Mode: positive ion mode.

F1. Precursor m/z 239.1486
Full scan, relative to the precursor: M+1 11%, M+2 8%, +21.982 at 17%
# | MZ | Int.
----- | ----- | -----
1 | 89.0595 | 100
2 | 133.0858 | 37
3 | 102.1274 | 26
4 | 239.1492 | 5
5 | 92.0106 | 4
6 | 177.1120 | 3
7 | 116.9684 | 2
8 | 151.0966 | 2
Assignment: Likely pentaethylene glycol, OCCOCCOCCOCCOCCO (C10H22O6, [M+H]+). Estimated probability 0.88. Elutes at 158 s. Collision energy 30.
Ranked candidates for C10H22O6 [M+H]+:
- pentaethylene glycol, OCCOCCOCCOCCOCCO (88%)
- other (12%)
Peaks:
- 89.0595 = C4H9O2+ from *CCOCCO
- 133.0858 = C6H13O3+ from *CCOCCOCCO
- 239.1492 = precursor

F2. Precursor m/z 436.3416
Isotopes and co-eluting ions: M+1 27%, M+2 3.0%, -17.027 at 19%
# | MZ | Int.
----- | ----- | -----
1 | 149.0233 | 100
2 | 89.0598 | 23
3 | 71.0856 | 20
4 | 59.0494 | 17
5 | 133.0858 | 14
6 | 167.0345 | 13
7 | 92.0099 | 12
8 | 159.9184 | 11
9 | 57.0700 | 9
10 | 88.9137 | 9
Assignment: C26H46NO4+; most likely C26H42O4 as [M+NH4]+. No structure assigned. Estimated probability 0.88. Elutes at 158 s. Collision energy 30.
Ranked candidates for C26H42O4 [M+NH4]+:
- Dinonyl phthalate, CCCCCCCCCOC(=O)c1ccccc1C(=O)OCCCCCCCCC (11%)
- Octyl decyl phthalate, CCCCCCCCCCOC(=O)c1ccccc1C(=O)OCCCCCCCC (5%)
- 1-O-heptyl 2-O-undecyl benzene-1,2-dicarboxylate, CCCCCCCCCCCOC(=O)c1ccccc1C(=O)OCCCCCCC (4%)
- bis(2-ethylheptyl) benzene-1,2-dicarboxylate, CCCCCC(CC)COC(=O)c1ccccc1C(=O)OCC(CC)CCCCC (3%)
- other (77%)
Peaks:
- 57.0700 = C4H9+
- 59.0494 = C3H7O+
- 71.0856 = C5H11+
- 149.0233 = C8H5O3+

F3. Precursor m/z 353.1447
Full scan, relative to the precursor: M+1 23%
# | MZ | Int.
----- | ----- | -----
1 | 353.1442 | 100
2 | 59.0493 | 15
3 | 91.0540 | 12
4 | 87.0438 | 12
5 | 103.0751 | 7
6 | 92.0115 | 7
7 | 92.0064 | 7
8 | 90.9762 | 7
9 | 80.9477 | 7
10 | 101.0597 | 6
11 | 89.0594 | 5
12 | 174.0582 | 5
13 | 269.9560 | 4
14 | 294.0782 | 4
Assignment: By mass alone: 103.0751 C5H11O2+, 101.0597 C5H9O2+, 91.0540 C7H7+, 89.0594 C4H9O2+, 87.0438 C4H7O2+, 59.0493 C3H7O+. Possible markers: 91.0540 (benzyl or tropylium), 89.0594 (polyethylene glycol unit). Elutes at 159 s. Collision energy 30.

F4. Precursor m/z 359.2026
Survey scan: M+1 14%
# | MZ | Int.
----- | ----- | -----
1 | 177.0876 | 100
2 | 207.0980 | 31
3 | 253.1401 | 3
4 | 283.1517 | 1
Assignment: Ion formula C14H27N6O5+; adduct and structure open. Class: Organonitrogen compounds. Estimated probability 0.97. Elutes at 162 s. Collision energy 30.
Ranked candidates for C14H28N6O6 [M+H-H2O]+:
- COCN(CO)c1nc(N(COC)COC)nc(N(COC)COC)n1 (30%)
- other (70%)
Peaks:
- 177.0876 = C7H9N6+ loss of C7H18O5
- 207.0980 = C7H15N2O5+ loss of C7H12N4

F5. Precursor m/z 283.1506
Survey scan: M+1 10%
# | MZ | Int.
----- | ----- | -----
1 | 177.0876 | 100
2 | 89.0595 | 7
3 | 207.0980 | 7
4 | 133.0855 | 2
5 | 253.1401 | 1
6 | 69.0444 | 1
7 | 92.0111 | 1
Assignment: By mass alone: 89.0595 C4H9O2+. Elutes at 164 s. Collision energy 30.

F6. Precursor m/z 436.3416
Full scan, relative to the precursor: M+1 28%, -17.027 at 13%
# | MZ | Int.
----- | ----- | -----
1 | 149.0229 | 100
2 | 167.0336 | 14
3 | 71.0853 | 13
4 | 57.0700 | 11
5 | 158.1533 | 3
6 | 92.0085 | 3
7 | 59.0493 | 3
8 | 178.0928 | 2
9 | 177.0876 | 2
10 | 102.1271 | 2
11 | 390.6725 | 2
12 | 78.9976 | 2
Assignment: C26H46NO4+; most likely C26H42O4 as [M+NH4]+. No structure assigned. Estimated probability 0.92. Elutes at 170 s. Collision energy 30.
Ranked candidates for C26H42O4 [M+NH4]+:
- Dinonyl phthalate, CCCCCCCCCOC(=O)c1ccccc1C(=O)OCCCCCCCCC (11%)
- Octyl decyl phthalate, CCCCCCCCCCOC(=O)c1ccccc1C(=O)OCCCCCCCC (5%)
- 1-O-heptyl 2-O-undecyl benzene-1,2-dicarboxylate, CCCCCCCCCCCOC(=O)c1ccccc1C(=O)OCCCCCCC (4%)
- bis(2-ethylheptyl) benzene-1,2-dicarboxylate, CCCCCC(CC)COC(=O)c1ccccc1C(=O)OCC(CC)CCCCC (3%)
- other (77%)
Peaks:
- 57.0700 = C4H9+
- 71.0853 = C5H11+
- 149.0229 = C8H5O3+
- 167.0336 = C8H7O4+

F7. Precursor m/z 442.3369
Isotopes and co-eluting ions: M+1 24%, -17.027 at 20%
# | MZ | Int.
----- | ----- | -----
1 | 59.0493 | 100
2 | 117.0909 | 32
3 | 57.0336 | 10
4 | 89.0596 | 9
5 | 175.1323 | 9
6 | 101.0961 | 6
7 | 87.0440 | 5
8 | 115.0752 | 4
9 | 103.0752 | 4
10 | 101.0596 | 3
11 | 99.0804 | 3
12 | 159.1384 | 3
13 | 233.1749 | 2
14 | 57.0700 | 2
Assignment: Likely PPG (7), CC(O)COC(C)COC(C)COC(C)COC(C)COC(C)COC(C)CO (C21H44O8, [M+NH4]+). Estimated probability 0.84. Elutes at 172 s. Collision energy 30.
Ranked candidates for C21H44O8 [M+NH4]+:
- PPG (7), CC(O)COC(C)COC(C)COC(C)COC(C)COC(C)COC(C)CO (84%)
- CC(O)COCC(C)OCC(C)OCC(C)OCC(C)OCC(C)OCC(C)O (3%)
- other (13%)
Peaks:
- 57.0336 = C3H5O+
- 59.0493 = C3H7O+
- 87.0440 = C4H7O2+
- 89.0596 = C4H9O2+ from *COC(C)CO
- 101.0961 = C6H13O+
- 115.0752 = C6H11O2+
- 117.0909 = C6H13O2+
- 175.1323 = C9H19O3+

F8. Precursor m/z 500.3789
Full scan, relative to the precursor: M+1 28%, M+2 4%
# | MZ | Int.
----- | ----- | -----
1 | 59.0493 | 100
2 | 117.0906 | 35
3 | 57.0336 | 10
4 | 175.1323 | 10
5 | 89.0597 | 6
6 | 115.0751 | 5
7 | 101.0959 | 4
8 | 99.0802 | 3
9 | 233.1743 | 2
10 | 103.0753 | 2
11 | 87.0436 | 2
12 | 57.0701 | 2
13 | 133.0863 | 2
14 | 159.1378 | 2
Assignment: Likely PPG (8), CC(O)COC(C)COC(C)COC(C)COC(C)COC(C)COC(C)COC(C)CO (C24H50O9, [M+NH4]+). Estimated probability 0.72. Elutes at 175 s. Collision energy 30.
Ranked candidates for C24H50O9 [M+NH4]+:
- PPG (8), CC(O)COC(C)COC(C)COC(C)COC(C)COC(C)COC(C)COC(C)CO (72%)
- CC(O)COC(C)COC(C)COC(C)COCC(C)OCC(C)OCC(C)OCC(C)O (6%)
- other (22%)
Peaks:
- 57.0336 = C3H5O+
- 59.0493 = C3H7O+
- 89.0597 = C4H9O2+ from *COC(C)CO
- 115.0751 = C6H11O2+
- 117.0906 = C6H13O2+
- 175.1323 = C9H19O3+

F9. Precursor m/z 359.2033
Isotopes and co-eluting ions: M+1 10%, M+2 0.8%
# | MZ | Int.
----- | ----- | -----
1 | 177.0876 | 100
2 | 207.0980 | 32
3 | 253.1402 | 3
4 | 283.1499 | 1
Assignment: Ion formula C14H27N6O5+; adduct and structure open. Estimated probability 0.97. Elutes at 176 s. Collision energy 30.
Ranked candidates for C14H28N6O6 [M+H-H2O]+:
- COCN(CO)c1nc(N(COC)COC)nc(N(COC)COC)n1 (30%)
- other (70%)
Peaks:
- 177.0876 = C7H9N6+ loss of C7H18O5
- 207.0980 = C7H15N2O5+ loss of C7H12N4

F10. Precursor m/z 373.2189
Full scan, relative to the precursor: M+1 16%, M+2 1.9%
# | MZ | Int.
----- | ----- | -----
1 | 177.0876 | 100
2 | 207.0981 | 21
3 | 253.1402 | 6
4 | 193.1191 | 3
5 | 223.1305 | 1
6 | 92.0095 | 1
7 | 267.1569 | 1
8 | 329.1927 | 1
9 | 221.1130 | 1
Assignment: Best ion formula, uncertain: C15H29N6O5+. Estimated probability 0.59. Elutes at 176 s. Collision energy 30.
Ranked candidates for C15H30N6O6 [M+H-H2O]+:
- Hexa(methoxymethyl)melamine, COCN(COC)c1nc(N(COC)COC)nc(N(COC)COC)n1 (26%)
- other (74%)
Peaks:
- 177.0876 = C7H9N6+ loss of C8H20O5
- 253.1402 = C10H17N6O2+ loss of C5H12O3

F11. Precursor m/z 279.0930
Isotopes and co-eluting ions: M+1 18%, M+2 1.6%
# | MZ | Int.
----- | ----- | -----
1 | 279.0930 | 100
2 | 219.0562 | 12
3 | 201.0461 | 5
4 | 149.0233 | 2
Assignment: Best ion formula, uncertain: C18H16OP+. Elutes at 176 s. Collision energy 30.

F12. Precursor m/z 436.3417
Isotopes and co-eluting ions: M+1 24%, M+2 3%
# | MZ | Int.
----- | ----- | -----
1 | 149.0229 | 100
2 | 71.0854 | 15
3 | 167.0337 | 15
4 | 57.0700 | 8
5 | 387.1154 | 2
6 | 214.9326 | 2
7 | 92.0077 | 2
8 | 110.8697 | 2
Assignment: C26H46NO4+; most likely C26H42O4 as [M+NH4]+. No structure assigned. Estimated probability 0.93. Elutes at 177 s. Collision energy 30.
Ranked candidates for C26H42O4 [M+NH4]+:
- Dinonyl phthalate, CCCCCCCCCOC(=O)c1ccccc1C(=O)OCCCCCCCCC (11%)
- Octyl decyl phthalate, CCCCCCCCCCOC(=O)c1ccccc1C(=O)OCCCCCCCC (5%)
- 1-O-heptyl 2-O-undecyl benzene-1,2-dicarboxylate, CCCCCCCCCCCOC(=O)c1ccccc1C(=O)OCCCCCCC (4%)
- bis(2-ethylheptyl) benzene-1,2-dicarboxylate, CCCCCC(CC)COC(=O)c1ccccc1C(=O)OCC(CC)CCCCC (3%)
- other (77%)
Peaks:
- 57.0700 = C4H9+
- 71.0854 = C5H11+
- 149.0229 = C8H5O3+
- 167.0337 = C8H7O4+

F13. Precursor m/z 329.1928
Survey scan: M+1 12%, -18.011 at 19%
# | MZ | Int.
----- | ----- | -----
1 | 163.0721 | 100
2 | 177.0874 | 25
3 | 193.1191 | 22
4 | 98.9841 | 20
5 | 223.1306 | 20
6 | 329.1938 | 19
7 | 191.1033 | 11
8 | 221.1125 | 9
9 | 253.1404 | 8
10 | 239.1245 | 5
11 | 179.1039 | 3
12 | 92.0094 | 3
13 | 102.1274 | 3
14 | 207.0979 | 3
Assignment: No annotation. Elutes at 177 s. Collision energy 30.

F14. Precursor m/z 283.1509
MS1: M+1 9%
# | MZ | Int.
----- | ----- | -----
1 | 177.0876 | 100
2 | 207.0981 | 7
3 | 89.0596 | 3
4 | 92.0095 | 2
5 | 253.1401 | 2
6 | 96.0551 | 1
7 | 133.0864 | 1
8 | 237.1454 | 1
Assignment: Candidate ion formulas, none certain: C13H24NaO5+ (82% of fragment height). Elutes at 177 s. Collision energy 30.

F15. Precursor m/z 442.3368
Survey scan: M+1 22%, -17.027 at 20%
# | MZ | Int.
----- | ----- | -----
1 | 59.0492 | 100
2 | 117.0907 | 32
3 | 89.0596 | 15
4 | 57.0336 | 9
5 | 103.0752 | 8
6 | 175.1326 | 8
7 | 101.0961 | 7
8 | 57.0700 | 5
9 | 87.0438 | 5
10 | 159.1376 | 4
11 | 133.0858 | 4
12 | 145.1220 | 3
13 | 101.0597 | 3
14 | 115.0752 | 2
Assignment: Likely PPG (7), CC(O)COC(C)COC(C)COC(C)COC(C)COC(C)COC(C)CO (C21H44O8, [M+NH4]+). Estimated probability 0.82. Elutes at 179 s. Collision energy 30.
Ranked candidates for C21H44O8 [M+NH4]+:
- PPG (7), CC(O)COC(C)COC(C)COC(C)COC(C)COC(C)COC(C)CO (82%)
- CC(O)COCC(C)OCC(C)OCC(C)OCC(C)OCC(C)OCC(C)O (3%)
- other (15%)
Peaks:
- 57.0336 = C3H5O+
- 57.0700 = C4H9+
- 59.0492 = C3H7O+
- 87.0438 = C4H7O2+
- 89.0596 = C4H9O2+ from *COC(C)CO
- 101.0961 = C6H13O+
- 103.0752 = C5H11O2+ from *C(C)OCC(C)O
- 117.0907 = C6H13O2+
- 133.0858 = C6H13O3+
- 159.1376 = C9H19O2+
- 175.1326 = C9H19O3+

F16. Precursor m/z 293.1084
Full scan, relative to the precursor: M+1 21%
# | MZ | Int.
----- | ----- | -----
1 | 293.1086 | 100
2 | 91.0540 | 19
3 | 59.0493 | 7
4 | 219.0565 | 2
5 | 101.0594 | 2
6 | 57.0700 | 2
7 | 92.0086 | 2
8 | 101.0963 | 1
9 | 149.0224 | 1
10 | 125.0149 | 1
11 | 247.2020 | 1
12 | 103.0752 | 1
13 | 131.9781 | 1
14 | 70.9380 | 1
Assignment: Likely Benzyldiphenylphosphine oxide, O=P(Cc1ccccc1)(c1ccccc1)c1ccccc1 (C19H17OP, [M+H]+). Elutes at 179 s. Collision energy 30.

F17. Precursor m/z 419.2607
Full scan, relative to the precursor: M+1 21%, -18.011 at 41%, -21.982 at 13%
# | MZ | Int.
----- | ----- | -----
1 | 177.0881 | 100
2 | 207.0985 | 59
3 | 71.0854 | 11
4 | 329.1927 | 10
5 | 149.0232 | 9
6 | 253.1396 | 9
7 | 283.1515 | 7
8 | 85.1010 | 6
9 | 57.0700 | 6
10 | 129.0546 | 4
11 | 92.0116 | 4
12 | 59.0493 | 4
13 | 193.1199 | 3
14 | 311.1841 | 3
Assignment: [M+H]+ of C17H34N6O6; a weak lead is COCCN(COC)c1nc(N(CCOC)COC)nc(N(COC)COC)n1 or something close to it. Estimated probability 0.51. Elutes at 179 s. Collision energy 30.
Ranked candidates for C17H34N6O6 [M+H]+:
- COCCN(COC)c1nc(N(CCOC)COC)nc(N(COC)COC)n1 (41%)
- other (59%)
Peaks:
- 57.0700 = C4H9+
- 71.0854 = C5H11+
- 85.1010 = C6H13+
- 129.0546 = C6H9O3+
- 149.0232 = C8H5O3+
- 177.0881 = C7H9N6+
- 207.0985 = C8H11N6O+
- 253.1396 = C9H21N2O6+ loss of C8H14N4
- 329.1927 = C13H25N6O4+ loss of C4H10O2

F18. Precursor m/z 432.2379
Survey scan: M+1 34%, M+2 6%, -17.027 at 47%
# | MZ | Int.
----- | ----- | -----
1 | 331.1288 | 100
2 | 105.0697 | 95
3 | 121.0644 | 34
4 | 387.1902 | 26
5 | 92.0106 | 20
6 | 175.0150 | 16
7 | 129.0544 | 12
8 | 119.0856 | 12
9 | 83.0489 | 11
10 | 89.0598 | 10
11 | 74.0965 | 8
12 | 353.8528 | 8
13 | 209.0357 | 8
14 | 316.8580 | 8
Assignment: Best ion formula, uncertain: C24H34NO6+. A better scan would help confirm this. Estimated probability 0.78. Elutes at 180 s. Collision energy 30.
Peaks:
- 83.0489 = C5H7O+
- 105.0697 = C8H9+
- 119.0856 = C9H11+
- 121.0644 = C8H9O+
- 129.0544 = C6H9O3+

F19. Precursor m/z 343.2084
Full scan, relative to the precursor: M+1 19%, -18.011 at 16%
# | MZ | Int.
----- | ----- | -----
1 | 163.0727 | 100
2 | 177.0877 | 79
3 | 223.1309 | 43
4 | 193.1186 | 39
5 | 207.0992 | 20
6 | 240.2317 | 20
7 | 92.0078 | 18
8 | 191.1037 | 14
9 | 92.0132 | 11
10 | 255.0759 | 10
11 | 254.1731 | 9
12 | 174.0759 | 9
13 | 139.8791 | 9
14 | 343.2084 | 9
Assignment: Best ion formula, uncertain: C14H27N6O4+. Estimated probability 0.50. Elutes at 181 s. Collision energy 30.
Peaks:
- 163.0727 = C6H7N6+ loss of C8H20O4
- 174.0759 = C7H12NO4+ loss of C7H15N5
- 177.0877 = C7H9N6+ loss of C7H18O4
- 207.0992 = C10H13N3O2+•
- 223.1309 = C11H17N3O2+•
- 343.2084 = precursor

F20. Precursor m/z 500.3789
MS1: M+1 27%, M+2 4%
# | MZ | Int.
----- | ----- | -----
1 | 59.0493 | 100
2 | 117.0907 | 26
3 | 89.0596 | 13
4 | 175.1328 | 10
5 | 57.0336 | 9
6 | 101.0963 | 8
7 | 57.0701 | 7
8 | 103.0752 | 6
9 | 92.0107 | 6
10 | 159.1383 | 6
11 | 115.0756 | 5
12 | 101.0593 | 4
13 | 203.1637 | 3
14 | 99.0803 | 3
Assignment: Tentatively PPG (8), CC(O)COC(C)COC(C)COC(C)COC(C)COC(C)COC(C)COC(C)CO (C24H50O9, [M+NH4]+). Estimated probability 0.69. Elutes at 182 s. Collision energy 30.
Ranked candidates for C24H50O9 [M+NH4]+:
- PPG (8), CC(O)COC(C)COC(C)COC(C)COC(C)COC(C)COC(C)COC(C)CO (69%)
- CC(O)COC(C)COC(C)COC(C)COCC(C)OCC(C)OCC(C)OCC(C)O (6%)
- other (25%)
Peaks:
- 57.0336 = C3H5O+
- 57.0701 = C4H9+
- 59.0493 = C3H7O+
- 89.0596 = C4H9O2+
- 101.0963 = C6H13O+
- 103.0752 = C5H11O2+
- 115.0756 = C6H11O2+
- 117.0907 = C6H13O2+
- 159.1383 = C9H19O2+
- 175.1328 = C9H19O3+

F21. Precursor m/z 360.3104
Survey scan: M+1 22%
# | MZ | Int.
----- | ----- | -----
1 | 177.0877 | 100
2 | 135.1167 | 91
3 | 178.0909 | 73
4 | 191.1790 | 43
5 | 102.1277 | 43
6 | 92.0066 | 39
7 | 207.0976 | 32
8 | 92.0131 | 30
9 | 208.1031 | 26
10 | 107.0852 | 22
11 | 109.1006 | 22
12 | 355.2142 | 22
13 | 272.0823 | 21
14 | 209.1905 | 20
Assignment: By mass alone: 135.1167 C10H15+, 109.1006 C8H13+, 107.0852 C8H11+, 102.1277 C6H16N+. Elutes at 182 s. Collision energy 30.

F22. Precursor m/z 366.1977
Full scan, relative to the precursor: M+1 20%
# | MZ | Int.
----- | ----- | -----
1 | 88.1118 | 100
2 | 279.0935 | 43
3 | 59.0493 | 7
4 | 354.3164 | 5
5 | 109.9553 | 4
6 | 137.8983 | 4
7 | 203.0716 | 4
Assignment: By mass alone: 88.1118 C5H14N+, 59.0493 C3H7O+. Elutes at 183 s. Collision energy 30.

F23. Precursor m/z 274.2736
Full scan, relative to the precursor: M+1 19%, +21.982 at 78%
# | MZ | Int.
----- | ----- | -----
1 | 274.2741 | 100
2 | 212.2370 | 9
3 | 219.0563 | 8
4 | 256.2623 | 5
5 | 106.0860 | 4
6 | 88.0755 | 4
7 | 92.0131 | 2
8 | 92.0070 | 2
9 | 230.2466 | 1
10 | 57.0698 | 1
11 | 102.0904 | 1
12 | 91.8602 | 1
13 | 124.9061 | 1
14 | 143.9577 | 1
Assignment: C16H36NO2+; most likely C16H35NO2 as [M+H]+. No structure assigned. Estimated probability 0.77. Elutes at 183 s. Collision energy 30.
Ranked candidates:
- Lauryldiethanolamine, CCCCCCCCCCCCN(CCO)CCO as [M+H]+ (35%)
- Palmitic acid, CCCCCCCCCCCCCCCC(=O)O as [M+NH4]+ (12%)
- other (53%)
Peaks:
- 57.0698 = C4H9+
- 88.0755 = C4H10NO+ loss of C12H26O
- 102.0904 = C5H12NO+ loss of C11H24O
- 106.0860 = C4H12NO2+ loss of C12H24
- 212.2370 = C14H30N+ loss of C2H6O2
- 230.2466 = C14H32NO+ loss of C2H4O
- 256.2623 = C16H34NO+ loss of H2O
- 274.2741 = precursor

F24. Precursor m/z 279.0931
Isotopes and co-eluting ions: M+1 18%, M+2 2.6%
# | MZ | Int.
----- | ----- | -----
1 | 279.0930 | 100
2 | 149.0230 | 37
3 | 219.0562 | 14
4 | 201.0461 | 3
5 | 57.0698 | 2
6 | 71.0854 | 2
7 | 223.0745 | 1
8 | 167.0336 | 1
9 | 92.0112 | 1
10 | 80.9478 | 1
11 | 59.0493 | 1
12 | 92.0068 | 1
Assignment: Best ion formula, uncertain: C18H16OP+. Elutes at 183 s. Collision energy 30.

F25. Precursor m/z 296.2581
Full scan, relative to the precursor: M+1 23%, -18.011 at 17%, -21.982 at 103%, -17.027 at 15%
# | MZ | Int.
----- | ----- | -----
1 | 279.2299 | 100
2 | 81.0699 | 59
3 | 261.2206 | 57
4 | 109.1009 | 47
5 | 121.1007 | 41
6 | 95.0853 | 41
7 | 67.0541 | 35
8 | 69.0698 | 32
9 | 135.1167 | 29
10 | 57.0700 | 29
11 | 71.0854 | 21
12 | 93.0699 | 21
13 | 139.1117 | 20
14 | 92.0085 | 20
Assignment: Ion formula C18H34NO2+; adduct and structure open. Estimated probability 1.00. Elutes at 184 s. Collision energy 30.
Peaks:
- 57.0700 = C4H9+
- 67.0541 = C5H7+
- 69.0698 = C5H9+
- 71.0854 = C5H11+
- 81.0699 = C6H9+
- 93.0699 = C7H9+
- 95.0853 = C7H11+
- 109.1009 = C8H13+ loss of C10H21NO2
- 121.1007 = C9H13+ loss of C9H21NO2
- 135.1167 = C10H15+ loss of C8H19NO2
- 139.1117 = C9H15O+ loss of C9H19NO
- 261.2206 = C18H29O+ loss of H2O + NH3

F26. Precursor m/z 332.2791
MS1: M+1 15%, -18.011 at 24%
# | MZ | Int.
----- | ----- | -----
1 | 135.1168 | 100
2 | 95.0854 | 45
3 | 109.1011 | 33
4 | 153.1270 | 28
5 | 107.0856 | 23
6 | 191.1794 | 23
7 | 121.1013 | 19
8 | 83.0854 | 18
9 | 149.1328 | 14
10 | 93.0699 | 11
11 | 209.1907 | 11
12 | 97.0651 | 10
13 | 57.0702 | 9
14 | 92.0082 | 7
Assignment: C18H38NO4+; most likely C18H34O4 as [M+NH4]+. No structure assigned. Estimated probability 0.88. Elutes at 185 s. Collision energy 30.
Ranked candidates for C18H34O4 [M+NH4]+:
- CC(C)CC(C)(C#CC(C)(CC(C)C)OCCO)OCCO (29%)
- other (71%)
Peaks:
- 57.0702 = C4H9+
- 83.0854 = C6H11+
- 93.0699 = C7H9+
- 95.0854 = C7H11+
- 97.0651 = C6H9O+
- 107.0856 = C8H11+
- 109.1011 = C8H13+
- 121.1013 = C9H13+
- 135.1168 = C10H15+ loss of C8H23NO4
- 149.1328 = C11H17+ loss of C7H21NO4
- 153.1270 = C10H17O+ loss of C8H21NO3

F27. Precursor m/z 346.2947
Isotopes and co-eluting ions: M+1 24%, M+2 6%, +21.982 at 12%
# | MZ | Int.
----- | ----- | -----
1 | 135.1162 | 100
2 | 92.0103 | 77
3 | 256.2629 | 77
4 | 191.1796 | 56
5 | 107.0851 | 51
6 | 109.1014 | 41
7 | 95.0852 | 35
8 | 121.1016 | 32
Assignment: Best ion formula, uncertain: C19H40NO4+. This spectrum alone may not be enough to confirm it. Estimated probability 0.68. Elutes at 188 s. Collision energy 30.
Peaks:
- 95.0852 = C7H11+
- 107.0851 = C8H11+
- 109.1014 = C8H13+
- 121.1016 = C9H13+
- 135.1162 = C10H15+
- 256.2629 = C16H34NO+ loss of C3H6O3

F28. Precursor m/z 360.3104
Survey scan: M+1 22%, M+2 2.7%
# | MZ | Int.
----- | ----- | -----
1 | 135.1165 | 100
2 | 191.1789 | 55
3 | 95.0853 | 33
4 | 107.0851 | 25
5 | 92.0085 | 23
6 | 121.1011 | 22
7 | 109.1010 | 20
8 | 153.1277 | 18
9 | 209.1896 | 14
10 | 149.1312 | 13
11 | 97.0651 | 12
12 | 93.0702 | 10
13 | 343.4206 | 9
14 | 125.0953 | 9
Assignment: Best ion formula, uncertain: C20H42NO4+. Estimated probability 0.58. Elutes at 189 s. Collision energy 30.
Ranked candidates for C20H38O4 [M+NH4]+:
- 3-hexanoyloxytetradecanoic acid, CCCCCCCCCCCC(CC(=O)O)OC(=O)CCCCC (6%)
- 8-hexanoyloxytetradecanoic acid, CCCCCCC(CCCCCCC(=O)O)OC(=O)CCCCC (4%)
- other (90%)
Peaks:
- 93.0702 = C7H9+
- 95.0853 = C7H11+
- 97.0651 = C6H9O+
- 107.0851 = C8H11+
- 109.1010 = C8H13+
- 121.1011 = C9H13+
- 125.0953 = C8H13O+
- 135.1165 = C10H15+
- 149.1312 = C11H17+
- 153.1277 = C10H17O+
- 191.1789 = C14H23+ loss of C6H19NO4

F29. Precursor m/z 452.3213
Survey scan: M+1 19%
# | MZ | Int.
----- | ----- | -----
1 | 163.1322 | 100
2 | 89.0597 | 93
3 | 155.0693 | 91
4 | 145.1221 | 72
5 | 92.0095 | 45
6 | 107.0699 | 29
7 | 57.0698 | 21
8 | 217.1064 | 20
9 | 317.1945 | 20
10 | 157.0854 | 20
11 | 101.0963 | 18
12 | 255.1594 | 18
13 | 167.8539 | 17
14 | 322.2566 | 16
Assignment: Tentatively Bis[2-(2-butoxyethoxy)ethyl] hexandioate, CCCCOCCOCCOC(=O)CCCCC(=O)OCCOCCOCCCC (C22H42O8, [M+NH4]+). Estimated probability 0.68. Elutes at 189 s. Collision energy 30.
Ranked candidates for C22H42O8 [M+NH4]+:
- Bis[2-(2-butoxyethoxy)ethyl] hexandioate, CCCCOCCOCCOC(=O)CCCCC(=O)OCCOCCOCCCC (68%)
- bis[2-(2-butoxyethoxy)ethyl] 2-propylpropanedioate, CCCCOCCOCCOC(=O)C(CCC)C(=O)OCCOCCOCCCC (3%)
- other (29%)
Peaks:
- 57.0698 = C4H9+
- 89.0597 = C4H9O2+
- 101.0963 = C6H13O+
- 107.0699 = C4H11O3+
- 145.1221 = C8H17O2+
- 155.0693 = C8H11O3+
- 157.0854 = C8H13O3+
- 163.1322 = C8H19O3+
- 217.1064 = C10H17O5+

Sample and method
Organism or sample type: Mus musculus
Acquired on: Thermo Q Exactive Orbitrap
Time: 96 h
Strain: 3T3-L1
Genotype: Bckdha knockout
Material: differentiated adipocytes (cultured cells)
Dose: 100 uM
Cobalamin: 500 nM
Treatment: iso-FA 16:0[D7] tracer
Data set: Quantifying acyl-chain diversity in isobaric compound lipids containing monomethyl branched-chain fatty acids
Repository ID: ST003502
